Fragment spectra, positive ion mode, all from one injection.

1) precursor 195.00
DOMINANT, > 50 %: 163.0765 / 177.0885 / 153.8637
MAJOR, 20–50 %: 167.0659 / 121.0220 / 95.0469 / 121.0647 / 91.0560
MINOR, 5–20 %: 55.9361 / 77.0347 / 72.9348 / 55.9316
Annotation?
Likely inorganic or metal-containing ion. A better scan would help confirm this. Retention 19.5 min.

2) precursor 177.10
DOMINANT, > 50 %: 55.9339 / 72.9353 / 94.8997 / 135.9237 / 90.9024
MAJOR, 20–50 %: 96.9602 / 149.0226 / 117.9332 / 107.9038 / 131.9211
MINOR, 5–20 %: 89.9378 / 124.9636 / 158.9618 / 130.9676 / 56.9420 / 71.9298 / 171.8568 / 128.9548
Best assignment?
Likely inorganic or metal-containing ion. A better scan would help confirm this. Retention 19.5 min.

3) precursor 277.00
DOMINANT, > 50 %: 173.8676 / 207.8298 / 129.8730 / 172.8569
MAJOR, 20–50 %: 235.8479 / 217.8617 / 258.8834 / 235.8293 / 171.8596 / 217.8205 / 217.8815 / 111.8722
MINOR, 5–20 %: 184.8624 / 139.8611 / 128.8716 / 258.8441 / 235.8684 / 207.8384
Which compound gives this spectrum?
Likely inorganic or metal-containing ion. Retention 19.5 min.

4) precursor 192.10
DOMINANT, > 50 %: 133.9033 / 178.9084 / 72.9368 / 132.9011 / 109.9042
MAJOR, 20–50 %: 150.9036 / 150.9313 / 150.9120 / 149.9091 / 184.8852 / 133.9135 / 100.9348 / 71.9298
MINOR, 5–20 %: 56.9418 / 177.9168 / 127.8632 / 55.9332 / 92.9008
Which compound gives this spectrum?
Likely inorganic or metal-containing ion. A better scan would help confirm this. Retention 19.5 min.

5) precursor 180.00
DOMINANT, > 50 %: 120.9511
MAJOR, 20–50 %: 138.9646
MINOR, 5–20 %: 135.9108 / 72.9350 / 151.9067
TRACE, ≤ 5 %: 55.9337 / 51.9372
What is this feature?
Likely inorganic or metal-containing ion. Retention 19.5 min.

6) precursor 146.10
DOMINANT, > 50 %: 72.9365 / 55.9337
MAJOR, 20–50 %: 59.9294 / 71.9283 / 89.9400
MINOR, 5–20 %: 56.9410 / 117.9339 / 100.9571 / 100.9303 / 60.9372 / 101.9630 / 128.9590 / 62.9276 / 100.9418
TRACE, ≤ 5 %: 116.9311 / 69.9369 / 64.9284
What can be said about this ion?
Likely inorganic or metal-containing ion. Retention 19.5 min.

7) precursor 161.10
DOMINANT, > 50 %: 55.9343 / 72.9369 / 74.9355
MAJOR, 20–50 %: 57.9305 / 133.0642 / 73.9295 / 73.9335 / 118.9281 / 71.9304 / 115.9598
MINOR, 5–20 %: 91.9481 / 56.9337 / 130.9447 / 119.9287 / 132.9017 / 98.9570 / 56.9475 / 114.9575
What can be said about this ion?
Likely inorganic or metal-containing ion. Retention 19.5 min.

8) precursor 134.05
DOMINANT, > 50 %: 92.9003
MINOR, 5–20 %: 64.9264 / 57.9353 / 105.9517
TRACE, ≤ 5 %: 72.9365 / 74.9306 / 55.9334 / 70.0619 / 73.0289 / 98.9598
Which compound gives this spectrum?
Likely inorganic or metal-containing ion. Retention 19.5 min.

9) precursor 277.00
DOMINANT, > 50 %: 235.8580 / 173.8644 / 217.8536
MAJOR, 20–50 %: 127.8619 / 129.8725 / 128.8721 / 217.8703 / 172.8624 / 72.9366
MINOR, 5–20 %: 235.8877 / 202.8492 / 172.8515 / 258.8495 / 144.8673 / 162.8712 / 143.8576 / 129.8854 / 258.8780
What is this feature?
Likely inorganic or metal-containing ion. A better scan would help confirm this. Retention 19.5 min.

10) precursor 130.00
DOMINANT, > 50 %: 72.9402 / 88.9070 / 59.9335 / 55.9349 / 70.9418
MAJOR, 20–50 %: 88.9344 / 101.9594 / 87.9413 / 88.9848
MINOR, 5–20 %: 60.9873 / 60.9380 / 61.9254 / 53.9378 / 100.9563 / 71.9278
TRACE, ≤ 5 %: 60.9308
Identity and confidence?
Likely inorganic or metal-containing ion. Retention 19.5 min.

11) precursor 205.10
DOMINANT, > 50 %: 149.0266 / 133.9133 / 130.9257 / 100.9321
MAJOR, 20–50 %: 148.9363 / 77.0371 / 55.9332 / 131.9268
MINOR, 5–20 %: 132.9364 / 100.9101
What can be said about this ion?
Likely inorganic or metal-containing ion. A better scan would help confirm this. The spectrum may be mixed. Retention 19.5 min.

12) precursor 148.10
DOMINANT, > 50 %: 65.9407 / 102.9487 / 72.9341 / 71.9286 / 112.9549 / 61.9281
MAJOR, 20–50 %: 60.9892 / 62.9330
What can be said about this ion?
Likely inorganic or metal-containing ion. Retention 19.5 min.

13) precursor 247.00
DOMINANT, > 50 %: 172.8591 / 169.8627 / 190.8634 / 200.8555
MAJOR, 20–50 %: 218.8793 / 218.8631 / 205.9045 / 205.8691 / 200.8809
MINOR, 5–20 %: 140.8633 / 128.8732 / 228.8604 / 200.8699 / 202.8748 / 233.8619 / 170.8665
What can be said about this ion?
Likely inorganic or metal-containing ion. A better scan would help confirm this. Retention 19.5 min.

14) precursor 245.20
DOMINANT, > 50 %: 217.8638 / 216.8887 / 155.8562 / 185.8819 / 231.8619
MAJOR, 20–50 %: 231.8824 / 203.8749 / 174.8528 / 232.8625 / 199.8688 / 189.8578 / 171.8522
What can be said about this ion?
Likely inorganic or metal-containing ion. A better scan would help confirm this. Retention 19.5 min.

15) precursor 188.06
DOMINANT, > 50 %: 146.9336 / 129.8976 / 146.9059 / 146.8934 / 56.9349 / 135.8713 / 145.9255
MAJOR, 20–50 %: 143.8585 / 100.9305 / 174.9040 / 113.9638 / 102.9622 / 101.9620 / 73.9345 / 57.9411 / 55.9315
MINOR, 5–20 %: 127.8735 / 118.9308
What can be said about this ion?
Likely inorganic or metal-containing ion. A better scan would help confirm this. Retention 19.5 min.

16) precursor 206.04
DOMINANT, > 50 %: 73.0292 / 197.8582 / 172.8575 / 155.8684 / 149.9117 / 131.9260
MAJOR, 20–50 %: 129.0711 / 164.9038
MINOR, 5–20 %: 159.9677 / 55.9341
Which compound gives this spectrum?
Likely inorganic or metal-containing ion. A better scan would help confirm this. Retention 19.5 min.

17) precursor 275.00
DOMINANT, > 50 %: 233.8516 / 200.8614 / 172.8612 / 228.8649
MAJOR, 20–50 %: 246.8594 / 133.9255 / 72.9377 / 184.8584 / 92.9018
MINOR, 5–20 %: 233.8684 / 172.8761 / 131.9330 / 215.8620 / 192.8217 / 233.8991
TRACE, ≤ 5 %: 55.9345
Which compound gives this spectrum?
Likely inorganic or metal-containing ion. Retention 19.5 min.

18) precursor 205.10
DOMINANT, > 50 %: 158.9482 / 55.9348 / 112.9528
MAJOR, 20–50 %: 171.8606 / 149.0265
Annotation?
Likely inorganic or metal-containing ion. A better scan would help confirm this. Retention 19.5 min.

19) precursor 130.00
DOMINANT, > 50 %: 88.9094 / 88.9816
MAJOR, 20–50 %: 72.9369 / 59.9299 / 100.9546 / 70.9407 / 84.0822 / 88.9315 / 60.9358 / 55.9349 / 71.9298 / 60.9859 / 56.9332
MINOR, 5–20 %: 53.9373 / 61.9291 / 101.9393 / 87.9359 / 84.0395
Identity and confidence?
Likely inorganic or metal-containing ion. Retention 19.5 min.

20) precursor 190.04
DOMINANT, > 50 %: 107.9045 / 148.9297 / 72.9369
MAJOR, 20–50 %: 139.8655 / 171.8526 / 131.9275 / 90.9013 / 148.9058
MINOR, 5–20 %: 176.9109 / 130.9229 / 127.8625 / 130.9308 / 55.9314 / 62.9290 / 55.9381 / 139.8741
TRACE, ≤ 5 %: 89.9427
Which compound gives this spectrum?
Likely inorganic or metal-containing ion. Retention 19.5 min.

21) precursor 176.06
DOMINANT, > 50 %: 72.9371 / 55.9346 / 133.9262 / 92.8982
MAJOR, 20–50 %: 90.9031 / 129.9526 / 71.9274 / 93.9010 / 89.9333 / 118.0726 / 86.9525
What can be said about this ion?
Likely inorganic or metal-containing ion. Retention 19.5 min.

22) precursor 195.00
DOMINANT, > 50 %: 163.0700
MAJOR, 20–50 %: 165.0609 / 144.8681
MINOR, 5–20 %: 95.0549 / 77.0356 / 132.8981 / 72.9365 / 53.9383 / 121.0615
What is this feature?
Likely inorganic or metal-containing ion. A better scan would help confirm this. Retention 19.5 min.

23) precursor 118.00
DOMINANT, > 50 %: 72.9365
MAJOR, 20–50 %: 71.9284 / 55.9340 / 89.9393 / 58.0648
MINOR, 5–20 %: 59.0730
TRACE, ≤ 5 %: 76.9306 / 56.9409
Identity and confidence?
Likely inorganic or metal-containing ion. Retention 19.5 min.

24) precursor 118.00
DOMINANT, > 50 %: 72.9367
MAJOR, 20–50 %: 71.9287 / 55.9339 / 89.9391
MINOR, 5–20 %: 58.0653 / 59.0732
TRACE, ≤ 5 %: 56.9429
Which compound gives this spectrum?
Likely inorganic or metal-containing ion. Retention 19.5 min.

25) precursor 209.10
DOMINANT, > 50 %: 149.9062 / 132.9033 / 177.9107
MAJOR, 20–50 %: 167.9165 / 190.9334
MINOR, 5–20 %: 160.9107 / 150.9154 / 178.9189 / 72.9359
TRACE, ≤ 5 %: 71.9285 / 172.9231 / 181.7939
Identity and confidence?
Likely inorganic or metal-containing ion. Retention 19.5 min.

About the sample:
MS platform: ABI Sciex 5600 TripleTOF
Run type: standard
Run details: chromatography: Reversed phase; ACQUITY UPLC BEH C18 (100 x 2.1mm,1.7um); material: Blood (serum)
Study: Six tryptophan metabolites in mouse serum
